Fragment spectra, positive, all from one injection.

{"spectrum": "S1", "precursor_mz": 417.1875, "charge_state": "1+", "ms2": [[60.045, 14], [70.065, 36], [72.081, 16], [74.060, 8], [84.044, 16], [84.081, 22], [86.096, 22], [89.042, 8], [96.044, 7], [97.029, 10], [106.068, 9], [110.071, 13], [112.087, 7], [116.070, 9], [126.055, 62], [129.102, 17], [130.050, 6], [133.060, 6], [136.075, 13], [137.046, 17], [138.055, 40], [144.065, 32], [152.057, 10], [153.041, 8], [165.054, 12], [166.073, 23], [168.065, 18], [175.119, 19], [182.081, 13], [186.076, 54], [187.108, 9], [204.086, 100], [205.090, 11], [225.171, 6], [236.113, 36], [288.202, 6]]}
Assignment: By mass alone: 144.065 C6H10NO3+, 130.050 C5H8NO3+, 116.070 C5H10NO2+, 97.029 C5H5O2+, 86.096 C5H12N+, 84.081 C5H10N+, 84.044 C4H6NO+, 74.060 C3H8NO+, 72.081 C4H10N+, 70.065 C4H8N+, 60.045 C2H6NO+. Commonly read as 86.096 (leucine or isoleucine immonium), 84.081 (lysine or pipecolate immonium), 84.044 (glutamate or glutamine fragment), though other structures fit. No confident formula. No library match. RT 23 s.

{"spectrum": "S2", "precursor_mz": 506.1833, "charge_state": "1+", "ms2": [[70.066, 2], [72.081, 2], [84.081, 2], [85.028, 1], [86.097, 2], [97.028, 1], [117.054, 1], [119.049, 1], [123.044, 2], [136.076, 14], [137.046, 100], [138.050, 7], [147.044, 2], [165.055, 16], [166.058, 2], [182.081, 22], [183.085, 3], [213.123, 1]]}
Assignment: Ion formula C21H32NO13+; adduct and structure open. RT 23 s.

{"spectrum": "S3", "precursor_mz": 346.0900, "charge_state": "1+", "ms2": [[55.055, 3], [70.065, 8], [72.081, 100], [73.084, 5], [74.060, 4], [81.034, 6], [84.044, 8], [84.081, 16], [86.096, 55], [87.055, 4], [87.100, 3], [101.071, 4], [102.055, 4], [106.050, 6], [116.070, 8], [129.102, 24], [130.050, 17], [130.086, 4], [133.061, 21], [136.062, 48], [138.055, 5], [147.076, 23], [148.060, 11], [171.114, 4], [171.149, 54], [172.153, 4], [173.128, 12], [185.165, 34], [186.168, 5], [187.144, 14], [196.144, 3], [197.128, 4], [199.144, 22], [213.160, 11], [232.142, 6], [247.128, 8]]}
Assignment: By mass alone: 130.050 C5H8NO3+, 116.070 C5H10NO2+, 106.050 C3H8NO3+, 86.096 C5H12N+, 84.081 C5H10N+, 84.044 C4H6NO+, 72.081 C4H10N+, 70.065 C4H8N+. Commonly read as 86.096 (leucine or isoleucine immonium), 84.081 (lysine or pipecolate immonium), though other structures fit. No confident formula. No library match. RT 25 s.

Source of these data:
Organism or sample type: Mus musculus
Acquired on: Q Exactive
Study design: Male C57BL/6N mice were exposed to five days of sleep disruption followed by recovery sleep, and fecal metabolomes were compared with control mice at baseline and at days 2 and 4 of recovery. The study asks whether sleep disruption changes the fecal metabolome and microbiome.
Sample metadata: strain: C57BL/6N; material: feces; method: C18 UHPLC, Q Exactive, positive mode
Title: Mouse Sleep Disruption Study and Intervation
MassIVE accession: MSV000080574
